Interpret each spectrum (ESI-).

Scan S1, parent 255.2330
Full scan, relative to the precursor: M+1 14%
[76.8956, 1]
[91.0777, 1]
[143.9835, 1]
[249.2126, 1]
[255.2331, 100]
Best ion formula, uncertain: C16H31O2-. Eluted at 0.1 min. Energy setting: 35.

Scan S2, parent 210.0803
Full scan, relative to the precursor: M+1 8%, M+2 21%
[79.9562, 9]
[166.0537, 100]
Candidate ion formulas, none certain: C7H16NO4S- (score 0.75, explains 79%). If right, neutral C7H17NO4S, [M-H]-. Eluted at 0.2 min. Energy setting: 35.

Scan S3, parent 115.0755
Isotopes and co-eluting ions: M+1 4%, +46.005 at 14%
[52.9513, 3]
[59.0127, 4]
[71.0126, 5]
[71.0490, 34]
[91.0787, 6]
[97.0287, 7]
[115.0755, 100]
Mass differences fit C4H8 to 59.0127. Candidate ion formulas, none certain: C6H11O2- (score 0.67, explains 75%). If right, neutral C6H12O2, [M-H]-. Under C6H11O2-: fragments: 71.0490 C4H7O-, 71.0126 C3H3O2-, 59.0127 C2H3O2-. Eluted at 0.2 min. Energy setting: 35.

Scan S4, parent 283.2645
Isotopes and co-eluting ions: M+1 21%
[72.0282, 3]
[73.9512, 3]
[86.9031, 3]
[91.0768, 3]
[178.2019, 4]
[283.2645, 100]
Best ion formula, uncertain: C18H35O2-. Eluted at 0.2 min. Energy setting: 35.

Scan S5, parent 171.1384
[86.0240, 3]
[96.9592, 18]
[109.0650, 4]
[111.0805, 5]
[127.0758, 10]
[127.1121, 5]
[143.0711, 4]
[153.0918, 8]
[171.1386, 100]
Best ion formula, uncertain: C10H19O2-. The spectrum may be mixed. Eluted at 0.2 min. Energy setting: 35.

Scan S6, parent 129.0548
[53.9047, 8]
[58.9927, 47]
[59.0128, 25] <C2H3O2- loss of C4H6O>
[68.9945, 28]
[83.0492, 24] <C5H7O- loss of CH2O2>
[85.0283, 25] <C4H5O2- loss of C2H4O>
[85.0647, 32] <C5H9O- loss of CO2>
[111.0440, 60] <C6H7O2- loss of H2O>
[126.8461, 10]
[129.0550, 100] <C6H9O3- precursor>
Best ion formula, uncertain: C6H9O3-. The spectrum may be mixed. Eluted at 0.2 min. Energy setting: 35.

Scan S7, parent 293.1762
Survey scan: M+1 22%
[71.0124, 8] <C3H3O2->
[113.8862, 6]
[127.0756, 8] <C7H11O2- loss of C10H14O2>
[133.0640, 6]
[192.1143, 12]
[193.1597, 10] <C13H21O- loss of C4H4O3>
[198.9494, 6]
[220.1467, 53]
[221.1548, 100] <C14H21O2- loss of C3H4O2>
[235.1340, 8] <C14H19O3- loss of C3H6O>
[236.1056, 87]
[M-H]- of C17H26O4; a weak lead is CC(C)(C)C1=CC(O)(CCC(=O)O)C=C(C(C)(C)C)C1=O or something close to it. Eluted at 0.3 min. Energy setting: 35.
Chance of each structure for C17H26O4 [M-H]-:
CC(C)(C)C1=CC(O)(CCC(=O)O)C=C(C(C)(C)C)C1=O (34%)
2-(3,5-ditert-butyl-4-hydroxyphenoxy)propanoic acid, CC(Oc1cc(C(C)(C)C)c(O)c(C(C)(C)C)c1)C(=O)O (10%)
none of these (56%)

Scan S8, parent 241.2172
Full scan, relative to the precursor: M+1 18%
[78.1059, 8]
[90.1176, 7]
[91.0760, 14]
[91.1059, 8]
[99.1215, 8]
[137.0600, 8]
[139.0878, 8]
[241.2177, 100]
Best ion formula, uncertain: C15H29O2-. Eluted at 0.4 min. Energy setting: 35.

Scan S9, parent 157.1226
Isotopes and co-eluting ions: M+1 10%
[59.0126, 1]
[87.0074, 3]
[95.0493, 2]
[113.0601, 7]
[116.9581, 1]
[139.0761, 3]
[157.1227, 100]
Small ions: 59.0126 C2H3O2-. Eluted at 0.5 min. Energy setting: 35.

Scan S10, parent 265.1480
[64.0600, 11]
[70.0694, 11]
[70.8994, 12]
[91.0764, 17] <C4H11O2- loss of C8H14O2S>
[96.9591, 100] <HO4S- loss of C12H24>
[211.8163, 14]
[265.1480, 94] <C12H25O4S- precursor>
[M-H]- of C12H26O4S; a weak lead is Dodecyl sulfate, CCCCCCCCCCCCOS(=O)(=O)O or something close to it. Eluted at 0.6 min. Energy setting: 35.
Chance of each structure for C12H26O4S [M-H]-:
Dodecyl sulfate, CCCCCCCCCCCCOS(=O)(=O)O (52%)
none of these (48%)

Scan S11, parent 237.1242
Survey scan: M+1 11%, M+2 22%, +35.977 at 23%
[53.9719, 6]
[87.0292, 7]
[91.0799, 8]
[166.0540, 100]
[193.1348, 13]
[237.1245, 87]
Mass differences fit CO2 to 193.1348. Candidate ion formulas, none certain: C12H17N2O3- (score 0.61, explains 63%). If right, neutral C12H18N2O3, [M-H]-. Eluted at 0.7 min. Energy setting: 35.

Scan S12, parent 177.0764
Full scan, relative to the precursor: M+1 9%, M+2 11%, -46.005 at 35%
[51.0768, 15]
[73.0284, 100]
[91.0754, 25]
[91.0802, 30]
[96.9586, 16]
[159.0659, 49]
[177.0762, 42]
Mass differences fit H2O to 159.0659, C3H2O3 to 91.0754. Small ions: 91.0754 C4H11O2-, 73.0284 C3H5O2-. Eluted at 0.8 min. Energy setting: 35.

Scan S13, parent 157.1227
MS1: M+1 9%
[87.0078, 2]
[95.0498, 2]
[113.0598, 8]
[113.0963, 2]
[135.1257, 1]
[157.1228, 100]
Candidate ion formulas, none certain: C9H17O2- (score 0.67, explains 69%). If right, neutral C9H18O2, [M-H]-. Under C9H17O2-: fragments: 113.0963 C7H13O-, 113.0598 C6H9O2-, 95.0498 C6H7O-. Eluted at 0.9 min. Energy setting: 35.

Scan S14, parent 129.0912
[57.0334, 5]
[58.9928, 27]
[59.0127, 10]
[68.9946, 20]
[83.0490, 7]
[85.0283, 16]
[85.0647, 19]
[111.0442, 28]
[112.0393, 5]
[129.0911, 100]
Small ions: 59.0127 C2H3O2-, 57.0334 C3H5O-. The spectrum may be mixed. Eluted at 0.9 min. Energy setting: 35.

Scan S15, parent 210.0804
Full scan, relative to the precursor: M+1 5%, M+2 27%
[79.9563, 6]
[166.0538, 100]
Candidate ion formulas, none certain: C7H16NO4S- (score 0.63, explains 69%). If right, neutral C7H17NO4S, [M-H]-. Eluted at 1.0 min. Energy setting: 35.

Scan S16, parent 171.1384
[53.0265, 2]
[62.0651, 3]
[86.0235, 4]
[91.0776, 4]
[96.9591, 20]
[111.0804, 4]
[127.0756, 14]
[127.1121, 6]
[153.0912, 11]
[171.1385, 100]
Best ion formula, uncertain: C10H19O2-. The spectrum may be mixed. Eluted at 1.0 min. Energy setting: 35.

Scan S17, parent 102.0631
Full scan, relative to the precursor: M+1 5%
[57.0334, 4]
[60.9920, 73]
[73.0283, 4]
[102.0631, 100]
No confident match or formula. Eluted at 1.0 min. Energy setting: 35.

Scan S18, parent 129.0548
[57.0335, 8] <C3H5O- loss of C3H4O2>
[58.9903, 7]
[58.9927, 47]
[59.0127, 19] <C2H3O2- loss of C4H6O>
[68.9946, 33]
[71.0128, 7] <C3H3O2- loss of C3H6O>
[83.0490, 24] <C5H7O- loss of CH2O2>
[85.0282, 38] <C4H5O2- loss of C2H4O>
[85.0651, 17] <C5H9O- loss of CO2>
[111.0442, 44] <C6H7O2- loss of H2O>
[114.1566, 7]
[129.0550, 100] <C6H9O3- precursor>
Best ion formula, uncertain: C6H9O3-. The spectrum may be mixed. Eluted at 1.0 min. Energy setting: 35.

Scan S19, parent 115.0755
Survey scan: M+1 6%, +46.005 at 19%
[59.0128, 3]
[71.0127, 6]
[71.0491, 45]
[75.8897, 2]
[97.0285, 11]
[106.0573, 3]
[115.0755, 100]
Candidate ion formulas, none certain: C6H11O2- (score 0.63, explains 63%). If right, neutral C6H12O2, [M-H]-. Under C6H11O2-: fragments: 71.0491 C4H7O-, 71.0127 C3H3O2-, 59.0128 C2H3O2-. Eluted at 1.0 min. Energy setting: 35.

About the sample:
Organism: Mus musculus
MS platform: Thermo Q Exactive Orbitrap
Preparation in this study: Cells rinsed in ice-cold ammonium acetate, extracted with 80% methanol, dried, resuspended in water/acetonitrile; ZIC-pHILIC HILIC column, Q-Exactive, polarity switching, MS1 resolution 70,000.
Study design: Primary NK cells from human blood and mouse spleen were profiled by metabolomics either freshly isolated or after 3 days of IL-2/IL-15 culture. The design compares naive and cytokine-activated NK cells.
Treatment: IL-2 and IL-15 stimulation
Material: primary NK cells from spleen
Data set: Primary human and mouse NK cell metabolomics
